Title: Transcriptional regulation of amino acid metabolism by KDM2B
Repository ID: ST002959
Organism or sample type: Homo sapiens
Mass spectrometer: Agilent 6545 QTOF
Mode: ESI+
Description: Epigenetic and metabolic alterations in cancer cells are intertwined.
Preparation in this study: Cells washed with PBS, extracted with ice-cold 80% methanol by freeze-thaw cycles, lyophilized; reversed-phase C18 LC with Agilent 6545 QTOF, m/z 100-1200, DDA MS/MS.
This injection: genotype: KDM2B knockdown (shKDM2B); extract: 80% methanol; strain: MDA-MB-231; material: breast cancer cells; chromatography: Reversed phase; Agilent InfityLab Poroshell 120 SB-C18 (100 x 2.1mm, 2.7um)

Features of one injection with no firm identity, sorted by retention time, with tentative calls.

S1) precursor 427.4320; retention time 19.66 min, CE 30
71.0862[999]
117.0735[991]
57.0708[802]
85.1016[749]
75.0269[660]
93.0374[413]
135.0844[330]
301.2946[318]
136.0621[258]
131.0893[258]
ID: Low-mass fragments fit 136.0621 C5H6N5+, 85.1016 C6H13+, 71.0862 C5H11+. Commonly read as 136.0621 (protonated adenine), though other structures fit.

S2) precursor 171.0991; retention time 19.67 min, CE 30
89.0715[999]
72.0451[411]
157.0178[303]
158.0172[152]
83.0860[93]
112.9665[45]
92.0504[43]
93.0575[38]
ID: Composition C12H12N+; not identified further. The selected precursor is its M+1 isotope peak.

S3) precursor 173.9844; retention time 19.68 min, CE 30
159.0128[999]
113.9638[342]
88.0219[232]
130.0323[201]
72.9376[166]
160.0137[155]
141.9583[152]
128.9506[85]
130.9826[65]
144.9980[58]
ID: Likely inorganic or metal-containing ion.

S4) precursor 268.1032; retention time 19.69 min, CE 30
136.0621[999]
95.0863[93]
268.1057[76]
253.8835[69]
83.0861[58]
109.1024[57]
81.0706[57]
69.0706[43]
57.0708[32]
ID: [M+H]+ of C10H13N5O4; best candidate, uncertain: Adenosine, Nc1ncnc2c1ncn2C1OC(CO)C(O)C1O. Class: Purine nucleosides.
Peak formulas, by exact mass: m/z 69.0706 C5H9+; m/z 81.0706 C6H9+; m/z 83.0861 C6H11+; m/z 95.0863 C7H11+; m/z 136.0621 C5H6N5+; m/z 268.1057 precursor
Candidates for C10H13N5O4 [M+H]+, with the chance of each: Adenosine, Nc1ncnc2c1ncn2C1OC(CO)C(O)C1O (54%); something else (46%)

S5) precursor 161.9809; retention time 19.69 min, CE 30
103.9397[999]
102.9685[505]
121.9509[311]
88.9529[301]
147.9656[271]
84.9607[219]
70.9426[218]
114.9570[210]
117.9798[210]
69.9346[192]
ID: Likely inorganic or metal-containing ion.

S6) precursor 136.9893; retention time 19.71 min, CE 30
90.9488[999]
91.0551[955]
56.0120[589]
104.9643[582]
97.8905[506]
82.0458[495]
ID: Likely inorganic or metal-containing ion. A better scan would help confirm this.

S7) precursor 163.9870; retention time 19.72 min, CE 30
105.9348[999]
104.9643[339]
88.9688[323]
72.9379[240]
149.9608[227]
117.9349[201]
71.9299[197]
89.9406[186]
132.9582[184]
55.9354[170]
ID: Likely inorganic or metal-containing ion.

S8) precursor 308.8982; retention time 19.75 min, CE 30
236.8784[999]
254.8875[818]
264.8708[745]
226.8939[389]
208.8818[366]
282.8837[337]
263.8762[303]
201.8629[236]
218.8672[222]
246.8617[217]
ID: Likely inorganic or metal-containing ion.

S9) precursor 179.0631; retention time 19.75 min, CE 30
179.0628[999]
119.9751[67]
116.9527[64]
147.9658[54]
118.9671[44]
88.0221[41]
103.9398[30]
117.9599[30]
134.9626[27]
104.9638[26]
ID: Likely inorganic or metal-containing ion. A better scan would help confirm this.

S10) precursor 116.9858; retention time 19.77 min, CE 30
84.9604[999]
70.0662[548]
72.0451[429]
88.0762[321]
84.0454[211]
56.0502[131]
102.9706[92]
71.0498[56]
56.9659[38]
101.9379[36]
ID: Neutral losses: CH4O to 84.9604.

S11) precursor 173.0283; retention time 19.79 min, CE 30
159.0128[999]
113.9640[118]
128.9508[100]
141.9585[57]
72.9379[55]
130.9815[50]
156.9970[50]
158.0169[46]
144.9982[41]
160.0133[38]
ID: Likely inorganic or metal-containing ion.

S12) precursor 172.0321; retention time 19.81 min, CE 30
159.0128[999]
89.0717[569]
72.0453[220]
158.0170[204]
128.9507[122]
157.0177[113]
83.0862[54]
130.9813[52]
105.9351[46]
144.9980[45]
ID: No annotation. The spectrum may be mixed.

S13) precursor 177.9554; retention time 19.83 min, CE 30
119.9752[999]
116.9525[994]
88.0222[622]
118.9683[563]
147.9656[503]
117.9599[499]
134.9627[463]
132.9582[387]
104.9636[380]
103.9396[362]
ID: Likely inorganic or metal-containing ion.

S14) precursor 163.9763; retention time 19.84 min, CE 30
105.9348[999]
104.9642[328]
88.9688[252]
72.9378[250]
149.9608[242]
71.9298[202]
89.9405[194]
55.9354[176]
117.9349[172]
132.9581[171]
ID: Likely inorganic or metal-containing ion.

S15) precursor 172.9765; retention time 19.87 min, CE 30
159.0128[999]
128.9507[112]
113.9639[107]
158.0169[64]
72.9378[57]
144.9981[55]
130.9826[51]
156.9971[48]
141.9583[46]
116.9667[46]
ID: Likely inorganic or metal-containing ion.

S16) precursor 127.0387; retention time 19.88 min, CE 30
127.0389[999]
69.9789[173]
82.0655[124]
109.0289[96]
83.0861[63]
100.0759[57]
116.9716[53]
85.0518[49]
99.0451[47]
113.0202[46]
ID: Ion formula probably C6H7O3+.

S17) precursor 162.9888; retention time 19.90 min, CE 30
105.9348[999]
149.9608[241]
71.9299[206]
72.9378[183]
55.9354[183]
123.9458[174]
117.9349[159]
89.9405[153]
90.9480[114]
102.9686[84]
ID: Likely inorganic or metal-containing ion.

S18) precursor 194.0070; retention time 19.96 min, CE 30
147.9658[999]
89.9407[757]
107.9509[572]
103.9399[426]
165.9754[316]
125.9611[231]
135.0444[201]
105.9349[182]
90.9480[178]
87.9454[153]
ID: Likely inorganic or metal-containing ion.

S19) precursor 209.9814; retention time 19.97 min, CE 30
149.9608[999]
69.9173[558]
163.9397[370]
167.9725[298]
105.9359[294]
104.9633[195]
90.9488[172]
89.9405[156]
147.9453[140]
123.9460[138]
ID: Likely inorganic or metal-containing ion.

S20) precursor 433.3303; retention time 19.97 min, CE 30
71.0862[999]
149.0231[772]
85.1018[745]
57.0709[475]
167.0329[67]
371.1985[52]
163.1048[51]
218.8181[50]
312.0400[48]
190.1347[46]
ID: Ion formula probably C27H45O4+. This spectrum alone may not be enough to confirm it.
Peak formulas, by exact mass: m/z 57.0709 C4H9+; m/z 71.0862 C5H11+; m/z 85.1018 C6H13+; m/z 149.0231 C8H5O3+

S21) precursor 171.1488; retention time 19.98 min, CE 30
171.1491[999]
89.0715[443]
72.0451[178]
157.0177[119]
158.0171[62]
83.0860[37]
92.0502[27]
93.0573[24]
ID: [M+H]+ of C9H18N2O; best candidate, uncertain: 3-Cyclohexyl-1,1-dimethylurea, CN(C)C(=O)NC1CCCCC1.
Peak formulas, by exact mass: m/z 72.0451 C3H6NO+ loss of C6H13N; m/z 83.0860 C6H11+ loss of C3H8N2O; m/z 89.0715 C3H9N2O+ loss of C6H10; m/z 92.0502 C6H6N+ loss of C3H13NO; m/z 171.1491 precursor
Candidates for C9H18N2O [M+H]+, with the chance of each: 3-Cyclohexyl-1,1-dimethylurea, CN(C)C(=O)NC1CCCCC1 (64%); something else (36%)

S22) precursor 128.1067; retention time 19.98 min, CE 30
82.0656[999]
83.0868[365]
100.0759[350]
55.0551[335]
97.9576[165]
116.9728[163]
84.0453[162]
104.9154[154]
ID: Ion C7H14NO+, likely [M+H]+ of C7H13NO; structure open. The spectrum may be mixed.
Peak formulas, by exact mass: m/z 55.0551 C4H7+ loss of C3H7NO; m/z 82.0656 C5H8N+ loss of C2H6O; m/z 84.0453 C4H6NO+ loss of C3H8; m/z 100.0759 C5H10NO+ loss of C2H4
Candidates for C7H13NO [M+H]+, with the chance of each: N-Cyclohexylformamide, O=CNC1CCCCC1 (25%); Cyclohexanecarboxamide, NC(=O)C1CCCCC1 (4%); something else (71%)

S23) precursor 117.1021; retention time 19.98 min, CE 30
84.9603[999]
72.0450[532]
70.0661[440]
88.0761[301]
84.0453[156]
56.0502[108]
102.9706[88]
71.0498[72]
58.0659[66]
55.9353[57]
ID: Ion C5H13N2O+, likely [M+H]+ of C5H12N2O; structure open. The spectrum may be mixed.
Peak formulas, by exact mass: m/z 56.0502 C3H6N+ loss of C2H7NO; m/z 58.0659 C3H8N+ loss of C2H5NO; m/z 70.0661 C4H8N+ loss of CH5NO; m/z 71.0498 C4H7O+ loss of CH6N2; m/z 72.0450 C3H6NO+ loss of C2H7N; m/z 88.0761 C4H10NO+ loss of CH3N
Candidates for C5H12N2O [M+H]+, with the chance of each: Tetramethylurea, CN(C)C(=O)N(C)C (56%); something else (44%)

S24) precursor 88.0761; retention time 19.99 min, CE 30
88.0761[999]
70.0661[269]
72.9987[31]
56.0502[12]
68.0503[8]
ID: Composition C4H10NO+; not identified further.
Peak formulas, by exact mass: m/z 56.0502 C3H6N+ loss of CH4O; m/z 70.0661 C4H8N+ loss of H2O; m/z 88.0761 precursor
Candidates, with the chance of each: Diethanolamine, OCCNCCO as [M+H-H2O]+ (28%); 1,2-dimethylaziridin-2-ol, CN1CC1(C)O as [M+H]+ (5%); 2-(1-Aziridinyl)ethanol, OCCN1CC1 as [M+H]+ (4%); something else (63%)

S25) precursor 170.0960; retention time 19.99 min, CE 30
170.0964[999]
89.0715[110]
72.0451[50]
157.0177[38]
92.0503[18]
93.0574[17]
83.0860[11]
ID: Composition C12H12N+; not identified further.

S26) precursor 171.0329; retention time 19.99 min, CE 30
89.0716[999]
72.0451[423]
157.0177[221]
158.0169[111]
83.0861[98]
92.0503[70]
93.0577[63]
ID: Unknown.

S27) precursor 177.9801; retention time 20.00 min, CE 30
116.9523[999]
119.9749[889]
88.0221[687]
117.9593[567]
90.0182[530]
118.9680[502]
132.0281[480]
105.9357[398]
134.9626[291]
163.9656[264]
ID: Likely inorganic or metal-containing ion.

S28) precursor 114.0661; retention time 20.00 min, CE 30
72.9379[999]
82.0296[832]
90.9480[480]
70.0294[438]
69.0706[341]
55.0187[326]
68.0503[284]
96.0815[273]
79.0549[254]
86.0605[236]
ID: Ion formula probably C4H8N3O+. This spectrum alone may not be enough to confirm it.

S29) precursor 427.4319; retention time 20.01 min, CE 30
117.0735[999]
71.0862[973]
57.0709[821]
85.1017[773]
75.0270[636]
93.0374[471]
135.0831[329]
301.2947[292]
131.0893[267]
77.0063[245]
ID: Low-mass fragments fit 85.1017 C6H13+, 71.0862 C5H11+.

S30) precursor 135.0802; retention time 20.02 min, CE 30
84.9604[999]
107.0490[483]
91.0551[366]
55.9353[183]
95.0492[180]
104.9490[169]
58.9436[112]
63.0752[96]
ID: Composition C9H11O+; not identified further.
